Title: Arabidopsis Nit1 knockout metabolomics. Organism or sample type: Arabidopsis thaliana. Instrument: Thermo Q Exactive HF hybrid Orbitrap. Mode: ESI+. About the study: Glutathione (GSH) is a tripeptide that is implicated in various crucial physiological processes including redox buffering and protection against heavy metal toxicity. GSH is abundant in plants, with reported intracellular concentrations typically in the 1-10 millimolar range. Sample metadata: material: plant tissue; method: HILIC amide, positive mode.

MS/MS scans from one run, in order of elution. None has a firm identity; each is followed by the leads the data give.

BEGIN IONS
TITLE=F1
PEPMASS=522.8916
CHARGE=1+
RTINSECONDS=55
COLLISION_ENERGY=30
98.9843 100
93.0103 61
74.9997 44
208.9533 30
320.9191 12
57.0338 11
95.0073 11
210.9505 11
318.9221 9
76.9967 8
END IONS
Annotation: Reads as inorganic or metal-containing ion.

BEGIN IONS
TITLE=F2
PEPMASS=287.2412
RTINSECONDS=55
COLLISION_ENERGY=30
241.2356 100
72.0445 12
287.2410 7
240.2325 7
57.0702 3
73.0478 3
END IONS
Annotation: The ion is C16H32NO3+. What was isolated is the M+1 isotope of that ion.

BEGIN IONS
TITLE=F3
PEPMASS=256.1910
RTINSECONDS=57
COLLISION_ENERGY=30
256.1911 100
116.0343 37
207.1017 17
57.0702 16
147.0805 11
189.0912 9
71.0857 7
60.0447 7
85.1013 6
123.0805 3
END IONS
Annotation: Tentative composition C14H26NO3+. The spectrum may be mixed.
Peak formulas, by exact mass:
  256.1911 C14H26NO3+ precursor
  123.0805 C8H11O+
  116.0343 C4H6NO3+
  85.1013 C6H13+
  71.0857 C5H11+
  60.0447 C2H6NO+
  57.0702 C4H9+

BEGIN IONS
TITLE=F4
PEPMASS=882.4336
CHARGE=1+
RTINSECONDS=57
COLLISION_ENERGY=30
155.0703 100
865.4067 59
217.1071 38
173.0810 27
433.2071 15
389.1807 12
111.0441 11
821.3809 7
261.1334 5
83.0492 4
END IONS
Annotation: Likely formula C40H64O20 ([M+NH4]+, ion C40H68NO20+).
Peak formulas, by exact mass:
  865.4067 C40H65O20+ loss of NH3
  821.3809 C38H61O19+ loss of C2H7NO
  433.2071 C20H33O10+
  389.1807 C18H29O9+
  261.1334 C12H21O6+
  217.1071 C10H17O5+
  173.0810 C8H13O4+
  155.0703 C8H11O3+
  111.0441 C6H7O2+

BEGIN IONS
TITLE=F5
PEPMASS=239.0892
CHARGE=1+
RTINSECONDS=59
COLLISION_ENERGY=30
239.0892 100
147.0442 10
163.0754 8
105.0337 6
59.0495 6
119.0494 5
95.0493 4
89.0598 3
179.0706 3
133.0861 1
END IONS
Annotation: Tentative composition C10H16NaO5+. This ion alone may not settle the call.
Peak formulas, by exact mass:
  239.0892 C10H16NaO5+ precursor
  179.0706 C10H11O3+ loss of H5NaO2
  163.0754 C10H11O2+ loss of H5NaO3
  147.0442 C9H7O2+ loss of CH9NaO3
  133.0861 C6H13O3+
  119.0494 C8H7O+
  105.0337 C7H5O+
  95.0493 C6H7O+
  89.0598 C4H9O2+
  59.0495 C3H7O+

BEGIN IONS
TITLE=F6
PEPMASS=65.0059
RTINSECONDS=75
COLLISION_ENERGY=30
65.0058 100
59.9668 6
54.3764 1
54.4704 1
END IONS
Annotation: The ion is CH5OS+. Possibly formed in the source.

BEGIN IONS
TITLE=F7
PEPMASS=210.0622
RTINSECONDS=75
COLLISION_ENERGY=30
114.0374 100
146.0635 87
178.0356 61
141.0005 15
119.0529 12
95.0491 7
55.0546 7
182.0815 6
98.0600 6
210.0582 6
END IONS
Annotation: Likely formula C7H15NO2S2 ([M+H]+, ion C7H16NO2S2+).
Peak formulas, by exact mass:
  178.0356 C6H12NOS2+ loss of CH4O
  146.0635 C6H12NOS+ loss of CH4OS
  119.0529 C5H11OS+ loss of C2H5NOS
  114.0374 C5H8NS+ loss of C2H8O2S
  98.0600 C5H8NO+
  95.0491 C6H7O+
  55.0546 C4H7+

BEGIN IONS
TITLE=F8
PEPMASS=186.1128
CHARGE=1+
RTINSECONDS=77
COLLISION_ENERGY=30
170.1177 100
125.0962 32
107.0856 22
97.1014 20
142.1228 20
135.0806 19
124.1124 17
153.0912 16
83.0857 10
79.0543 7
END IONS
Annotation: The ion is C9H16NO3+. A better scan would help confirm this.

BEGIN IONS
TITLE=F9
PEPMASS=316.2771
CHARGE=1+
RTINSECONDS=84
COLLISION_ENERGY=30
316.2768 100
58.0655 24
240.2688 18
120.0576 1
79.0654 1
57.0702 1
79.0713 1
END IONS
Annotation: Small ions: 58.0655 C3H8N+. Tentative formulas, best first: C19H39ClN+ (score 0.37, explains 87%). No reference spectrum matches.

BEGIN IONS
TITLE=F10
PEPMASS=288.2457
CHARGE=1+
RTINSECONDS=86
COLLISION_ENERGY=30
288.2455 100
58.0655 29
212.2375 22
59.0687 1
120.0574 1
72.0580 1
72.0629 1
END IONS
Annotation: Small ions: 58.0655 C3H8N+. Tentative formulas, best first: C17H35ClN+ (score 0.35, explains 80%). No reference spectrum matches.

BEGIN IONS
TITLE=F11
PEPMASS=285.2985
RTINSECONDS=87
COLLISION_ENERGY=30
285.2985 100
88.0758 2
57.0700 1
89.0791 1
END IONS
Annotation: Likely formula C18H37NO ([M+H]+, ion C18H38NO+). What was isolated is the M+1 isotope of that ion.

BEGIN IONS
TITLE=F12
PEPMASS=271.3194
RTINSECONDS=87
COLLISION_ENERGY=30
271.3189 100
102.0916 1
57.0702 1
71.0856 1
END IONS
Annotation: The ion is C18H40N+. Likely class: Organonitrogen compounds. What was isolated is the M+1 isotope of that ion.

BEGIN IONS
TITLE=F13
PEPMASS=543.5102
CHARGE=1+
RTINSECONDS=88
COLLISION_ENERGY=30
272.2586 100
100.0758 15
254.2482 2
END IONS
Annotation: Tentative composition C32H67N2O4+.
Peak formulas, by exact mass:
  272.2586 C16H34NO2+
  100.0758 C5H10NO+

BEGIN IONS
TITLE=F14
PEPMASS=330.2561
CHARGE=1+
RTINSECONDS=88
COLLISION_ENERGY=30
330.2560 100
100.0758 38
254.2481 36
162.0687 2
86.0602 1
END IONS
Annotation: Small ions: 100.0758 C5H10NO+. Tentative formulas, best first: C19H37ClNO+ (score 0.10, explains 86%). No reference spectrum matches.

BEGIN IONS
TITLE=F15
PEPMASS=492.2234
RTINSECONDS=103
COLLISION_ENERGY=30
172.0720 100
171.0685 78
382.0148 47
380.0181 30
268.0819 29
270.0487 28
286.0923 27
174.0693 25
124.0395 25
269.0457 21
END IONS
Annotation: The ion is C25H34NO9+. A better scan would help confirm this. The spectrum may be mixed.

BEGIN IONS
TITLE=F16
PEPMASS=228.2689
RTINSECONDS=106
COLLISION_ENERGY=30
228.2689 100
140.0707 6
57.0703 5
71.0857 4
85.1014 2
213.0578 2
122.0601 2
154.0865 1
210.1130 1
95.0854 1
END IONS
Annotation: The ion is C15H34N+.

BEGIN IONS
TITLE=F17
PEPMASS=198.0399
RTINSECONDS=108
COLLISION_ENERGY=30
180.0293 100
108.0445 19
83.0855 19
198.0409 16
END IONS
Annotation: Likely formula C8H7NO5 ([M+H]+, ion C8H8NO5+). The spectrum may be mixed.
Structure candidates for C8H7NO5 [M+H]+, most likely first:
  Ichiba acid, Cc1ncc(C(=O)O)c(C(=O)O)c1O 0.26
  3-methyl-1-oxidopyridin-1-ium-2,6-dicarboxylic acid, Cc1ccc(C(=O)O)[n+]([O-])c1C(=O)O 0.05
  not listed 0.69
Peak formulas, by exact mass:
  198.0409 C8H8NO5+ precursor
  180.0293 C8H6NO4+ loss of H2O
  108.0445 C6H6NO+ loss of C2H2O4

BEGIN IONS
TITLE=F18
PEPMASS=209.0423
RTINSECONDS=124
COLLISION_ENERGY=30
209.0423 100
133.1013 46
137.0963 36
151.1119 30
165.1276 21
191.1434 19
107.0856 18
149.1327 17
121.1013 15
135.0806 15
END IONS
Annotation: The ion is C8H10NaO5+. This ion alone may not settle the call. Much of the strong signal is not assigned to this ion. The spectrum may be mixed.

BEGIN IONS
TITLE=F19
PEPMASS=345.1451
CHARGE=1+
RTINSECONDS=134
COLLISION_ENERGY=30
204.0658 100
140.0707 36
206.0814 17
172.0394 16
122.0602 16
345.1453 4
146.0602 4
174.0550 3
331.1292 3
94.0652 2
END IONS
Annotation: Tentative formulas, best first: C18H21N2O5+ (score 0.80, explains 89%). Top candidate: [M+H]+ of C18H20N2O5. If C18H21N2O5+: fragments: 206.0814 C11H12NO3+, 204.0658 C11H10NO3+, 172.0394 C10H6NO2+, 140.0707 C7H10NO2+, 122.0602 C7H8NO+. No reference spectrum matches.

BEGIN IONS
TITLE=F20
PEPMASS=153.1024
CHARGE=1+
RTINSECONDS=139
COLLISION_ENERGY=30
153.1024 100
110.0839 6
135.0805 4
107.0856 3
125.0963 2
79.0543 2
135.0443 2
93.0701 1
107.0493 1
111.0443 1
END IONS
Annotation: Tentative composition C8H13N2O+.
Peak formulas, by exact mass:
  153.1024 C8H13N2O+ precursor
  107.0493 C7H7O+ loss of CH6N2
  93.0701 C7H9+ loss of CH4N2O
  79.0543 C6H7+ loss of C2H6N2O

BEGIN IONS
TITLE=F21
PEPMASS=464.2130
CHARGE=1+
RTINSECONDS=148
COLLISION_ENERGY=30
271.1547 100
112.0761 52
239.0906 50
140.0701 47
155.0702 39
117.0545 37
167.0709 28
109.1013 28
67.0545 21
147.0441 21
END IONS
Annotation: Tentative composition C20H34NO11+.
Peak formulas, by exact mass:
  271.1547 C14H23O5+
  167.0709 C9H11O3+
  155.0702 C8H11O3+
  147.0441 C9H7O2+
  117.0545 C5H9O3+
  109.1013 C8H13+
  67.0545 C5H7+

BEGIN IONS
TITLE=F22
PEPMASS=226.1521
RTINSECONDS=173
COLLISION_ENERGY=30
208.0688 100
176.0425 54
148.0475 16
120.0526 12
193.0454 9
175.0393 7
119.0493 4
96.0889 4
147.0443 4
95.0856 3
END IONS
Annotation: The ion is C13H21O3+. What was isolated is the M+1 isotope of that ion. The spectrum may be mixed.

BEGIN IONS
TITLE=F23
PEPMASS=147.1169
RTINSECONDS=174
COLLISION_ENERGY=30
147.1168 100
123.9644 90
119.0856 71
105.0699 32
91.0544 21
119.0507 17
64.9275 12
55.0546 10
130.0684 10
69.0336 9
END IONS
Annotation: Tentative composition C11H15+. The spectrum may be mixed.

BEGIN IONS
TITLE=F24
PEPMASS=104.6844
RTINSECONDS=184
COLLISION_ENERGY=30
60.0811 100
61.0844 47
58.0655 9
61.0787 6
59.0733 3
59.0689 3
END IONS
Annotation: Formula: undetermined. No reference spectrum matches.

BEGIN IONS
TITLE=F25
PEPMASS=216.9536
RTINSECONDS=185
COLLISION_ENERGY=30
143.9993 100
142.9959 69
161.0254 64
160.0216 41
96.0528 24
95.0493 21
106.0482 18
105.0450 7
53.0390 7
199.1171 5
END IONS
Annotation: Formula: undetermined. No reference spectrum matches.

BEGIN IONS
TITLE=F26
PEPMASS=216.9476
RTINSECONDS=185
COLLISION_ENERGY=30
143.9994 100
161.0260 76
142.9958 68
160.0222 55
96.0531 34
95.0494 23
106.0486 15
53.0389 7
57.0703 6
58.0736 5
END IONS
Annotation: Formula: undetermined. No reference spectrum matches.

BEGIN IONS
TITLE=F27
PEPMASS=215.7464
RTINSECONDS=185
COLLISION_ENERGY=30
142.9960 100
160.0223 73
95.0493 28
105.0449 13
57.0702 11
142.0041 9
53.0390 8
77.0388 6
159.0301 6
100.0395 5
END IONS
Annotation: Formula: undetermined. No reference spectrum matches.

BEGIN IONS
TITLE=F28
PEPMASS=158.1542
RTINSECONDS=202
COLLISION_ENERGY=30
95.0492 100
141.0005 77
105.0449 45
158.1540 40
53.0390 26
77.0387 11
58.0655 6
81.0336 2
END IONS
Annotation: Tentative composition C9H20NO+. The call may need more than this one scan. Much of the strong signal is not assigned to this ion.

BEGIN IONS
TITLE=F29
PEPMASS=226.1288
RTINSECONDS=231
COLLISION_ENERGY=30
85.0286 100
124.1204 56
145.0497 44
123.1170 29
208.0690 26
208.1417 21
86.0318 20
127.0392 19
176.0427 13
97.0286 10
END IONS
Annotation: Tentatively Eleutheroside C, CCOC1OC(CO)C(O)C(O)C1O or a related isomer (C8H16O6, [M+NH4]+). Likely class: Organooxygen compounds. A better scan would help confirm this.
Structure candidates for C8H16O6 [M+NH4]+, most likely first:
  Eleutheroside C, CCOC1OC(CO)C(O)C(O)C1O 0.58
  5-ethoxy-2-(hydroxymethyl)oxane-3,4,5-triol, CCOC1(O)COC(CO)C(O)C1O 0.04
  not listed 0.38
Peak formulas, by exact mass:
  145.0497 C6H9O4+ loss of C2H11NO2
  127.0392 C6H7O3+ loss of C2H13NO3
  97.0286 C5H5O2+
  85.0286 C4H5O2+

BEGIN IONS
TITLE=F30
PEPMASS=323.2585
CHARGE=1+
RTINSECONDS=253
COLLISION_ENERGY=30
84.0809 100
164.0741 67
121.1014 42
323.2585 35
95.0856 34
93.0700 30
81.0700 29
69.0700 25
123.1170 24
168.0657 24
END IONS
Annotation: Small ions: 123.1170 C9H15+, 121.1014 C9H13+, 95.0856 C7H11+, 93.0700 C7H9+, 84.0809 C5H10N+, 81.0700 C6H9+, 69.0700 C5H9+. Formula: undetermined. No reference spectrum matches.
